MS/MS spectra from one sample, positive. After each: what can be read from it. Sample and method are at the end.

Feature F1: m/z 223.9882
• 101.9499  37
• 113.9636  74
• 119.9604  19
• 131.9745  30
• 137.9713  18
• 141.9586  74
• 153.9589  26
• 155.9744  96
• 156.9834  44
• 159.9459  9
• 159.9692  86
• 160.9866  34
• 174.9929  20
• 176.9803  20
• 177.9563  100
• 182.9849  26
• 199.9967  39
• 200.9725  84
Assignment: Reads as inorganic or metal-containing ion. Eluted at 320 s.

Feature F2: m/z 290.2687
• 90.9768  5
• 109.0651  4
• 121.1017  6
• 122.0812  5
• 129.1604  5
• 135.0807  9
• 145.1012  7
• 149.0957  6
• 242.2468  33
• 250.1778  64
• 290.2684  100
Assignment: Ion formula C16H36NO3+; adduct and structure open. This scan alone may not settle the call. Eluted at 322 s.

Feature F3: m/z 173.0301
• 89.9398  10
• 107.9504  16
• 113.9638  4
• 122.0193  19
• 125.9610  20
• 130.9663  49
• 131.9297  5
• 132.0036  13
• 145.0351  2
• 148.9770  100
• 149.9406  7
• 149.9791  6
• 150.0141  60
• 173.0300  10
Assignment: Reads as inorganic or metal-containing ion. Eluted at 322 s.

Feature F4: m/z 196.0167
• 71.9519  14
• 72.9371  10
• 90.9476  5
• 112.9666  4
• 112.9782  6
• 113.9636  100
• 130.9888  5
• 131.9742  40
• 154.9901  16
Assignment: Reads as inorganic or metal-containing ion. Eluted at 323 s.

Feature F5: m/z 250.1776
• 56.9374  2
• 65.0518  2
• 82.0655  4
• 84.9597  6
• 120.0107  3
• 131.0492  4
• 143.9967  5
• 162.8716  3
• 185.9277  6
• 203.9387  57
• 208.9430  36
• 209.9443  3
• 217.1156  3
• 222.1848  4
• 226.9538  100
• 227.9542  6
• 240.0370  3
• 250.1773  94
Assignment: Reads as inorganic or metal-containing ion. Eluted at 325 s.

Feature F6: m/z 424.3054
• 211.1482  2
• 245.1532  7
• 253.1595  2
• 253.1949  3
• 271.1692  6
• 317.2260  4
• 335.2365  11 [C24H31O+ loss of H11NO4]
• 353.2472  100 [C24H33O2+ loss of H9NO3]
• 354.2507  12
• 371.2576  54 [C24H35O3+ loss of 2 H2O + NH3]
• 372.2605  6
Assignment: [M+NH4]+ of C24H38O5; probably 3-Dehydrocholic acid, CC(CCC(=O)O)C1CCC2C3C(O)CC4CC(=O)CCC4(C)C3CC(O)C12C or a near isomer. Eluted at 325 s.
Ranked candidates for C24H38O5 [M+NH4]+: 3-Dehydrocholic acid, CC(CCC(=O)O)C1CCC2C3C(O)CC4CC(=O)CCC4(C)C3CC(O)C12C: 38%; not listed: 62%

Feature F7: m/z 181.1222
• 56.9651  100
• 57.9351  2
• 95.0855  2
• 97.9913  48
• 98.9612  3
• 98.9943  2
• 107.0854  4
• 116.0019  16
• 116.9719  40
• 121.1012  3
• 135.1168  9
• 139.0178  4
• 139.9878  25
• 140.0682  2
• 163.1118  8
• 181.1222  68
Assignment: Ion formula C11H17O2+; adduct and structure open. This scan alone may not settle the call. Much of the strong signal is not assigned to this ion. Eluted at 326 s.

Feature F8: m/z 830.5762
• 245.1529  4
• 271.1695  5 [C18H23O2+]
• 335.2372  8 [C24H31O+]
• 353.2472  100 [C24H33O2+]
• 354.2506  5
• 371.2577  98 [C24H35O3+]
• 372.2616  5
• 389.2694  13 [C24H37O4+]
Assignment: Tentatively 3-alpha-7-beta-12-keto, CC(CCC(=O)O)C1CCC2C3C(O)CC4CC(O)CCC4(C)C3CC(=O)C12C (C24H38O5, [2M+NH4]+). Likely class: Steroids and steroid derivatives. This ion alone may not settle the call. Eluted at 327 s.

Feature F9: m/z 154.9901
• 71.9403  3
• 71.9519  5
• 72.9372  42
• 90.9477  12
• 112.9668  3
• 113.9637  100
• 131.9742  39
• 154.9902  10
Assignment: Reads as inorganic or metal-containing ion. Eluted at 327 s.

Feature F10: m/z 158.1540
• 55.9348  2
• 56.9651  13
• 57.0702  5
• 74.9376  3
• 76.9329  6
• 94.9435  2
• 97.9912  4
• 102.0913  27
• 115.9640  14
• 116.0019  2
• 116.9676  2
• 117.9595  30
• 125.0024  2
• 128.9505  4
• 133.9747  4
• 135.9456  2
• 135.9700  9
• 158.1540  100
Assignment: Ion formula C9H20NO+; adduct and structure open. This scan alone may not settle the call. Eluted at 329 s.

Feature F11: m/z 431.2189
• 81.0699  12 [C6H9+]
• 98.9841  56 [H4O4P+]
• 105.0704  10 [C8H9+]
• 119.0857  26 [C9H11+]
• 121.1015  10 [C9H13+]
• 133.1013  28 [C10H13+]
• 135.1167  12 [C10H15+]
• 147.1167  38 [C11H15+]
• 149.1326  13 [C11H17+]
• 159.1167  9 [C12H15+]
• 161.1326  45 [C12H17+]
• 173.0213  44 [C3H10O6P+]
• 175.1480  27 [C13H19+]
• 199.1488  11 [C15H19+]
• 231.2110  12 [C17H27+]
• 241.1954  54 [C18H25+ loss of C3H11O7P]
• 259.2054  100 [C18H27O+ loss of C3H9O6P]
• 333.2424  38 [C21H33O3+ loss of H3PO4]
Assignment: Likely the lipid LPA 18:4 (C21H35O7P, [M+H]+). Eluted at 332 s.

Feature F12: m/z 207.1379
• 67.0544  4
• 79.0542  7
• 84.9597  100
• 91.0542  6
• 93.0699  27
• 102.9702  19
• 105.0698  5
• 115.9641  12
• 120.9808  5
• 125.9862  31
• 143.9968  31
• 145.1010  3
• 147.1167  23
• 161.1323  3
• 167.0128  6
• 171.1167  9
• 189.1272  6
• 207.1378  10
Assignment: Ion C13H19O2+, likely [M+H]+ of C13H18O2; structure open. Much of the strong signal is not assigned to this ion. Eluted at 332 s.

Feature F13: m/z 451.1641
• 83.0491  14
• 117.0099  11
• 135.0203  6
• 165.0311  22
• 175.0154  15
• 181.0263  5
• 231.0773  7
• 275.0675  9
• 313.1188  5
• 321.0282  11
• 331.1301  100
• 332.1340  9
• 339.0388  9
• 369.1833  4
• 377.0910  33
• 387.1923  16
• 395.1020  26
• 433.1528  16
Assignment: Neutral losses: H2O to 433.1528, C4H8 to 395.1020. Candidate ion formulas, none certain: C19H33O8P2+ 0.83; C24H29NaO5P+ 0.12. The first would be C19H32O8P2 as [M+H]+. Assuming C19H33O8P2+: peaks explained: 433.1528 C19H31O7P2+, 395.1020 C15H25O8P2+, 377.0910 C15H23O7P2+, 369.1833 C19H30O5P+, 339.0388 C11H17O8P2+, 321.0282 C11H15O7P2+, 313.1188 C15H22O5P+, 231.0773 C10H16O4P+, 181.0263 C5H10O5P+, 175.0154 C6H8O4P+, 165.0311 C5H10O4P+, 135.0203 C4H8O3P+, 83.0491 C5H7O+. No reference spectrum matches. Eluted at 333 s.

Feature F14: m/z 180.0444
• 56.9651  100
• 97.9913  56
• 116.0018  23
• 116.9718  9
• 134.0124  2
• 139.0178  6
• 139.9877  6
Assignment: Likely calcium adduct ion: CaC6H10N3O+. Eluted at 334 s.

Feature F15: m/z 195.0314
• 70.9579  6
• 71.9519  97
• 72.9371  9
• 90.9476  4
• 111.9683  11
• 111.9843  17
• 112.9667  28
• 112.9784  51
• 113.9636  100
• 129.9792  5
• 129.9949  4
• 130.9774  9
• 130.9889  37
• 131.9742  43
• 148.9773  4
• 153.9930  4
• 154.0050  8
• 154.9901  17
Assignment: Reads as inorganic or metal-containing ion. Eluted at 335 s.

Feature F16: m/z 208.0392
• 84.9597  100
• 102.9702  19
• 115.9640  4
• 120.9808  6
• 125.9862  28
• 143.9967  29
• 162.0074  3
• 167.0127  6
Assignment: Likely calcium adduct ion: CaC7H10N3O2+. Eluted at 335 s.

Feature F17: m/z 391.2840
• 95.0855  8 [C7H11+]
• 109.1013  6 [C8H13+]
• 135.1168  8 [C10H15+]
• 145.1011  6 [C11H13+]
• 147.1171  9 [C11H15+]
• 149.0235  12 [C8H5O3+]
• 149.1325  6 [C11H17+]
• 159.1166  10 [C12H15+]
• 161.1322  9 [C12H17+]
• 193.1219  6 [C12H17O2+ loss of C12H22O2]
• 213.1629  15 [C16H21+ loss of C8H18O4]
• 245.1535  13 [C16H21O2+ loss of C8H18O2]
• 255.2091  7
• 259.1688  7 [C17H23O2+ loss of C7H16O2]
• 309.2572  18 [C23H33+ loss of CH6O4]
• 319.2419  9 [C24H31+ loss of H8O4]
• 337.2522  21 [C24H33O+ loss of 3 H2O]
• 355.2626  100 [C24H35O2+ loss of 2 H2O]
Assignment: Ion C24H39O4+, likely [M+H]+ of C24H38O4; structure open. Eluted at 336 s.
Ranked candidates for C24H38O4 [M+H]+: 3alpha,12beta-Dihydroxy-5beta-chol-9(11)-en-24-oic Acid, CC(CCC(=O)O)C1CCC2C3CCC4CC(O)CCC4(C)C3=CC(O)C12C: 15%; 3beta-Hydroxy-11-oxo-5beta-cholan-24-oic Acid, CC(CCC(=O)O)C1CCC2C3CCC4CC(O)CCC4(C)C3C(=O)CC12C: 8%; 3alpha,7beta-Dihydroxy-5beta-chol-22-en-24-oic Acid, CC(C=CC(=O)O)C1CCC2C3C(O)CC4CC(O)CCC4(C)C3CCC12C: 6%; 7beta-Hydroxy-12-oxo-5beta-cholan-24-oic Acid, CC(CCC(=O)O)C1CCC2C3C(O)CC4CCCCC4(C)C3CC(=O)C12C: 5%; 3beta,6beta-Dihydroxychol-4-en-24-oic Acid, CC(CCC(=O)O)C1CCC2C3CC(O)C4=CC(O)CCC4(C)C3CCC12C: 4%; not listed: 62%

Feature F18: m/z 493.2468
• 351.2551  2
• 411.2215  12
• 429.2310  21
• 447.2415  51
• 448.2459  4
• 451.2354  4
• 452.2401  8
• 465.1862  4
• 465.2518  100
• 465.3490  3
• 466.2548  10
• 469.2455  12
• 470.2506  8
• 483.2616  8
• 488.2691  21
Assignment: Neutral losses: CO to 465.2518, CH2O2 to 447.2415, CH2O2 + H2O to 429.2310. Formula: undetermined. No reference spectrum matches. Eluted at 337 s.

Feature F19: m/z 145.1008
• 62.9293  2
• 91.0541  2 [C7H7+ loss of C4H6]
• 103.0542  5 [C8H7+ loss of C3H6]
• 103.9553  1
• 104.0573  1
• 105.0698  11 [C8H9+ loss of C3H4]
• 115.0537  1 [C9H7+ loss of C2H6]
• 117.0698  8 [C9H9+ loss of C2H4]
• 121.9661  11
• 122.0190  1
• 128.0622  1
• 129.0704  4 [C10H9+ loss of CH4]
• 130.0781  6 [C10H10+•]
• 143.0856  2
• 145.1011  100 [C11H13+ (precursor)]
Assignment: Ion formula C11H13+; adduct and structure open. Eluted at 340 s.

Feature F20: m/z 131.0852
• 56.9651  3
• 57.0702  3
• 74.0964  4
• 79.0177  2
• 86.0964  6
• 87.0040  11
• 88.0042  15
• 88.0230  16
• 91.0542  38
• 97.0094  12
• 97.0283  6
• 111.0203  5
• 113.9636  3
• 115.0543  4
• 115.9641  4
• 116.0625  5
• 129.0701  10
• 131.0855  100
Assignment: Low-mass fragments fit 129.0701 C10H9+, 115.0543 C9H7+, 91.0542 C7H7+, 57.0702 C4H9+. Often a marker: 91.0542 (benzyl or tropylium); isomers are possible. Formula: undetermined. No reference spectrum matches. Eluted at 341 s.

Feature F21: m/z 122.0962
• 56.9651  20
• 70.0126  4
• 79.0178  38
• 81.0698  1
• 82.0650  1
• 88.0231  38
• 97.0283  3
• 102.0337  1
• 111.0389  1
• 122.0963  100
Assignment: Tentative composition C8H12N+. Possibly formed in the source. Eluted at 341 s.

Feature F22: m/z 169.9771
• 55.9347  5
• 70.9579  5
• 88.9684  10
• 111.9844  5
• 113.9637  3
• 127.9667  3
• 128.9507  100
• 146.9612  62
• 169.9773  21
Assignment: Reads as inorganic or metal-containing ion. Eluted at 344 s.

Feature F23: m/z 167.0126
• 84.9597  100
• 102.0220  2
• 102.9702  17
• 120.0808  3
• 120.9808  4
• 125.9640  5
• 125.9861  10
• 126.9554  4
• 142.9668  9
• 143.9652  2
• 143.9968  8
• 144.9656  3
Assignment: Reads as inorganic or metal-containing ion. Eluted at 345 s.

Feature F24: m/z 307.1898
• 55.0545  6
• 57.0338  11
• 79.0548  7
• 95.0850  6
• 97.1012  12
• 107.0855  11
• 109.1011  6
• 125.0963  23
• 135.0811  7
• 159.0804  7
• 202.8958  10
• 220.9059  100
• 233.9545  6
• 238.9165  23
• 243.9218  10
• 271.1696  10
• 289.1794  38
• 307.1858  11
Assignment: Tentative composition C18H27O4+. Much of the strong signal is not assigned to this ion. Eluted at 347 s.

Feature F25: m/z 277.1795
• 57.0702  7 [C4H9+]
• 107.0855  3
• 179.1066  4
• 213.9223  29
• 215.1191  5
• 224.1245  15
• 231.9334  5
• 233.1299  12
• 235.1690  100 [C15H23O2+ loss of C2H2O]
• 236.1725  7
• 236.9378  9
• 277.1795  76 [C17H25O3+ (precursor)]
Assignment: Tentative composition C17H25O3+. This scan alone may not settle the call. Eluted at 349 s.
Ranked candidates for C17H24O3 [M+H]+: (2,6-ditert-butyl-4-formylphenyl) acetate, CC(=O)Oc1c(C(C)(C)C)cc(C=O)cc1C(C)(C)C: 8%; C=C(C)Cc1c(O)cc(C(C)(C)C)c(OC(C)=O)c1C: 5%; (4-methyl-2-octanoylphenyl) acetate, CCCCCCCC(=O)c1cc(C)ccc1OC(C)=O: 3%; not listed: 84%

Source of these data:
Study organism: Mammalia
Mass spectrometer: Q Exactive
Extract: 50% methanol
Method: LC-MS/MS, Q Exactive, DDA
Material: in vitro digested food
Dataset: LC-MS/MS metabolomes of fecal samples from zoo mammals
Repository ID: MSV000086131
